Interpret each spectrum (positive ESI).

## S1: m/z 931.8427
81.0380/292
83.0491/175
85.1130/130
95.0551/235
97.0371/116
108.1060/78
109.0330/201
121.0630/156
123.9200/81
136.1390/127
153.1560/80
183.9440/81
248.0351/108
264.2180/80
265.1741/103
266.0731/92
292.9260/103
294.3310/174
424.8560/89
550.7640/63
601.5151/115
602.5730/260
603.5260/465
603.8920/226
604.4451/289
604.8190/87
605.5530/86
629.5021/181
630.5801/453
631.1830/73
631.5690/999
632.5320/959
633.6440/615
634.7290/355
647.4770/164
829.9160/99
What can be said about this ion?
Tentative composition C58H111N2O6+. Another ion of the same compound would help confirm this. Elutes at 43.5 min.

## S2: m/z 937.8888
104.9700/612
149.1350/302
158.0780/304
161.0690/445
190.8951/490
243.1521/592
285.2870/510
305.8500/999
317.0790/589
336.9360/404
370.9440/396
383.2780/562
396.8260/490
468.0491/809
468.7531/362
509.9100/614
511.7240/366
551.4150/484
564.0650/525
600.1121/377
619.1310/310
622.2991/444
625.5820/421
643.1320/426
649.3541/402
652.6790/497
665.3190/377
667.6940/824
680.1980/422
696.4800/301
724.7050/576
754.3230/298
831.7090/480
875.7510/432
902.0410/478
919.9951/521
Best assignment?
Tentative composition C58H117N2O6+. Another ion of the same compound would help confirm this. Some main peaks are unassigned, so the spectrum may be mixed. Elutes at 43.5 min.

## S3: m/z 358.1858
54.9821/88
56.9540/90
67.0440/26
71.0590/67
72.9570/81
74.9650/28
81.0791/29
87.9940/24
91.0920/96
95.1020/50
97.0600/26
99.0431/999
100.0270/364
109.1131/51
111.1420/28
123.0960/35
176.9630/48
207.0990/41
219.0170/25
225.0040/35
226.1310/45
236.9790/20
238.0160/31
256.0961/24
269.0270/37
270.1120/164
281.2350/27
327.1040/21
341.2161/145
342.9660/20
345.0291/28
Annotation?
Tentative composition C17H28NO7+. Elutes at 43.5 min.
Fragment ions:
  99.0431: C5H7O2+
  270.1120: C16H16NO3+ (loss of CH12O4)

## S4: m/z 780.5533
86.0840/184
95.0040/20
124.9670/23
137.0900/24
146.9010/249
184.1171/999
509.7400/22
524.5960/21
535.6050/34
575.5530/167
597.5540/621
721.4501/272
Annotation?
Tentative composition C44H79NO8P+. Some main peaks are unassigned, so the spectrum may be mixed. Elutes at 43.5 min.

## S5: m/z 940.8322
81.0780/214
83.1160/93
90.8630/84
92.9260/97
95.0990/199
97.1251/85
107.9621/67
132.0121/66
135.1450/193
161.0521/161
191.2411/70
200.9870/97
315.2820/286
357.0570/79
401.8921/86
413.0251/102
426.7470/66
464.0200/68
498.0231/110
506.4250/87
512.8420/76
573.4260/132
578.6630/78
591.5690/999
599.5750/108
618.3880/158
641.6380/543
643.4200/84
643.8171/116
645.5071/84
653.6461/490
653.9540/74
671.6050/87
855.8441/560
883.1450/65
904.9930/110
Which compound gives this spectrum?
The ion is C60H110NO6+. Elutes at 43.5 min.

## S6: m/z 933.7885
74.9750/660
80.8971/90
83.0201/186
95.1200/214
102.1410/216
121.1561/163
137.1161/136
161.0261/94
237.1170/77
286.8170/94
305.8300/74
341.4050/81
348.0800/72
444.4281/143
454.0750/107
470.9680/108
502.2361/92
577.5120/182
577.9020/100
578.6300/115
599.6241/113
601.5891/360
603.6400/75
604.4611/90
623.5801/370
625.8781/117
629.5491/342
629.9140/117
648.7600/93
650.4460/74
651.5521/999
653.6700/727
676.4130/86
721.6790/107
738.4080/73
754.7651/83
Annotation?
Tentative composition C59H106NaO6+. Another ion of the same compound would help confirm this. Elutes at 43.5 min.

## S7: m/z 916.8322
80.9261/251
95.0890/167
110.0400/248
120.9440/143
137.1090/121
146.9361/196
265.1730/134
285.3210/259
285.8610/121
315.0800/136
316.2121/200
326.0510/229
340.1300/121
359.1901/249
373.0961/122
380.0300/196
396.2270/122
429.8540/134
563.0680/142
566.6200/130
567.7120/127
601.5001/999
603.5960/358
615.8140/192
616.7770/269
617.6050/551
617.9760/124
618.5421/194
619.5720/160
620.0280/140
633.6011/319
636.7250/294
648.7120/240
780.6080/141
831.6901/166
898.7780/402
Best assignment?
Tentative composition C58H110NO6+. Elutes at 43.5 min.

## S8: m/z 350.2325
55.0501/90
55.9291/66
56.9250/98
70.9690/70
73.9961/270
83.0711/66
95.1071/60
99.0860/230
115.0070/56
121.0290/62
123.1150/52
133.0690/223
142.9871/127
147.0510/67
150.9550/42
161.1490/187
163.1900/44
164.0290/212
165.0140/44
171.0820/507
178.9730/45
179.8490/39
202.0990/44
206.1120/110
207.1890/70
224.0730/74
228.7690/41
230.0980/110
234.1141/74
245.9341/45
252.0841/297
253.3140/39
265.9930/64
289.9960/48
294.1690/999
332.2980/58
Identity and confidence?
Tentative composition C20H32NO4+. Elutes at 43.6 min.

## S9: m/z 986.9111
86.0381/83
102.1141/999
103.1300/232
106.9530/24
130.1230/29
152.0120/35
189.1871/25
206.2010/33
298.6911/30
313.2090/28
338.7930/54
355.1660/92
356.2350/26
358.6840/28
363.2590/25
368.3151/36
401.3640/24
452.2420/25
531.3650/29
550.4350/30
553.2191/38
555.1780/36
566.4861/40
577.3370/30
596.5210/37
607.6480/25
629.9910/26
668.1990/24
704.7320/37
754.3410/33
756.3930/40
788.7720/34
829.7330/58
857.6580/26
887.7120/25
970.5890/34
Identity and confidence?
Tentative composition C63H120NO6+. Some main peaks are unassigned, so the spectrum may be mixed. Elutes at 43.6 min.

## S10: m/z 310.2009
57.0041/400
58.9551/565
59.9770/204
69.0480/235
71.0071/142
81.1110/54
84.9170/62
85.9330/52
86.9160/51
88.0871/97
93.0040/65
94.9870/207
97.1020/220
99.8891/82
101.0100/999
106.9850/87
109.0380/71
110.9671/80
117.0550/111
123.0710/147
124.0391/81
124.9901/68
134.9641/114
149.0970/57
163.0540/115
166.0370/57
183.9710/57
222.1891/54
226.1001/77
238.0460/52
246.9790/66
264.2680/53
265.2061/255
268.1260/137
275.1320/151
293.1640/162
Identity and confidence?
Tentative composition C17H28NO4+. Some main peaks are unassigned, so the spectrum may be mixed. Elutes at 43.6 min.

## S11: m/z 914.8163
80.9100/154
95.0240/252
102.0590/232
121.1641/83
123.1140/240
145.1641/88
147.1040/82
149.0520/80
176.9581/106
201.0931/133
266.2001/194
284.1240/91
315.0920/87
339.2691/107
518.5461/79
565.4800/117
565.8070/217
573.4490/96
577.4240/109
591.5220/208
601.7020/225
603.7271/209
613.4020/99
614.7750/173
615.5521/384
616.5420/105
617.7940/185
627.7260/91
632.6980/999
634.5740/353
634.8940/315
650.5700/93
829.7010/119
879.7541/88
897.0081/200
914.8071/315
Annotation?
Tentative composition C58H108NO6+. Elutes at 43.6 min.

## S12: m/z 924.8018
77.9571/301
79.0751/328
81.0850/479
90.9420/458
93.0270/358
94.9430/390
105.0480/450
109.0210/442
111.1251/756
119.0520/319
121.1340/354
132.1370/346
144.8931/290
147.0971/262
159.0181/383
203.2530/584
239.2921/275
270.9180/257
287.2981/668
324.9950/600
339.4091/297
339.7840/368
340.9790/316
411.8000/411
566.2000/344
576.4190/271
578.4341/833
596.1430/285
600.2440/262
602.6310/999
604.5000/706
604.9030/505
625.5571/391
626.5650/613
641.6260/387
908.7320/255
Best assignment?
The ion is C59H106NO6+. Some main peaks are unassigned, so the spectrum may be mixed. Elutes at 43.6 min.

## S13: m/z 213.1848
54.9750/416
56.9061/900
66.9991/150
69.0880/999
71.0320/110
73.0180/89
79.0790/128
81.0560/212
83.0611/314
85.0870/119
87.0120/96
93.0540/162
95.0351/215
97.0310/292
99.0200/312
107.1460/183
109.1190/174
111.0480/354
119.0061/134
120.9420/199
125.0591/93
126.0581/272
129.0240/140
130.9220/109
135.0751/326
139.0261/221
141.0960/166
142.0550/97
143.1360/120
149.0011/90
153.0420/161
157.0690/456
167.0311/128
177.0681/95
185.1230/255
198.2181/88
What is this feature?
Tentative composition C13H25O2+. Some main peaks are unassigned, so the spectrum may be mixed. Elutes at 43.6 min.

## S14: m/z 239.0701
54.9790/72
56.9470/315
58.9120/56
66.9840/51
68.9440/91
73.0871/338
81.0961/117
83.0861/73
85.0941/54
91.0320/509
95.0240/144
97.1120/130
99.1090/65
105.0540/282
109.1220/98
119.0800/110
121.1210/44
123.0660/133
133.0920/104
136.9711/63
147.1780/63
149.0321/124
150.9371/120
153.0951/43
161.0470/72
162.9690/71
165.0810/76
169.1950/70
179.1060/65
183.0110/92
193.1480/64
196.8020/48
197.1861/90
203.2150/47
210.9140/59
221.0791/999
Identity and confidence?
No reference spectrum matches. No formula scored well. Elutes at 43.6 min.

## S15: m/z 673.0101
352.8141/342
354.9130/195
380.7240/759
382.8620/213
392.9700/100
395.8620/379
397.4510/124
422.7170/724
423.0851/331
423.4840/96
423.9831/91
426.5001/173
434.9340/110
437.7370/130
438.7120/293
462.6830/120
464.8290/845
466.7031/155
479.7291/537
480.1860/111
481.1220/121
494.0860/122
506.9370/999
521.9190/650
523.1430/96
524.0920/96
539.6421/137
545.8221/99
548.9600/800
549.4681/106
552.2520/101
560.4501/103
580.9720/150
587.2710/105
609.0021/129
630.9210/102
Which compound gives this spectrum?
Likely inorganic or metal-containing ion. Elutes at 43.6 min.

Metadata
Organism: Homo sapiens
MS platform: Orbitrap Eclipse
This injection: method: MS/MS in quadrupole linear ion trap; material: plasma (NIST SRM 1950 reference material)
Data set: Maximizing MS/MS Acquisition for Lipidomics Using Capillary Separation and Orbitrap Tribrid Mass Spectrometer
Keywords: lipidomics, nanoLC, tribrid instrument
Accession: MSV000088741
